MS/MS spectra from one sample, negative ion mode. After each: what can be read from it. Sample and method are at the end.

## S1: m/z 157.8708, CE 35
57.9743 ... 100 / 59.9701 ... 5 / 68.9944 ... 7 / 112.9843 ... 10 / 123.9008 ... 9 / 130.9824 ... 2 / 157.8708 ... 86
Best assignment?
Likely inorganic or metal-containing ion. Confidence 0.80. tR 20 s.

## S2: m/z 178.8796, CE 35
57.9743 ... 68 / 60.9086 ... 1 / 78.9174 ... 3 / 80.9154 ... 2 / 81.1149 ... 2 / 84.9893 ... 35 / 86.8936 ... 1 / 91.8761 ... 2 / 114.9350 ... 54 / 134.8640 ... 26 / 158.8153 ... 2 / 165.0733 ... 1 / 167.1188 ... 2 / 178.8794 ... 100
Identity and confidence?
Likely inorganic or metal-containing ion. Confidence 0.80. tR 24 s.

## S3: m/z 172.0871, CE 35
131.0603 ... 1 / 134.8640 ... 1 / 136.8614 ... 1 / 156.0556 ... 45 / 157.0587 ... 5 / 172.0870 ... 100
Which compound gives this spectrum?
Ion formula probably C10H10N3-. tR 26 s.

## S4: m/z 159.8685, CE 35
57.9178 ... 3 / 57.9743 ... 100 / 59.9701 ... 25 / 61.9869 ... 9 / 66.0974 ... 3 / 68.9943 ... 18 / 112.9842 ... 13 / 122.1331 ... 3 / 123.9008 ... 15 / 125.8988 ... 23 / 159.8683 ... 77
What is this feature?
Likely inorganic or metal-containing ion. Confidence 0.65. tR 45 s.

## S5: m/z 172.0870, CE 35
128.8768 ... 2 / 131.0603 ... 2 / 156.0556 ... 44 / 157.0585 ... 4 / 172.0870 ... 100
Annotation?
Ion formula probably C10H10N3-. tR 51 s.

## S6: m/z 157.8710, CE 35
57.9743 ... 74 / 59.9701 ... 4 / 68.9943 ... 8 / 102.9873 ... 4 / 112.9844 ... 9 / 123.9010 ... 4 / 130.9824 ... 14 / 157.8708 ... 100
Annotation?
Likely inorganic or metal-containing ion. Confidence 0.80. tR 61 s.

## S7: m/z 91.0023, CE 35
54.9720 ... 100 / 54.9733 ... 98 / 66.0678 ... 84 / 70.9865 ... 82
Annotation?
Likely inorganic or metal-containing ion. Confidence 0.65. tR 72 s.

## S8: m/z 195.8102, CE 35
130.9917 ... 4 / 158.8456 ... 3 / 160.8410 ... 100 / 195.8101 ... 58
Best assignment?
Likely inorganic or metal-containing ion. Confidence 0.80. tR 75 s.

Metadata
MS platform: Thermo Q Exactive Orbitrap
Sample metadata: run type: blank
Title: Metabolomic analysis of Axon Regeneration in Xenopus laevis Retina
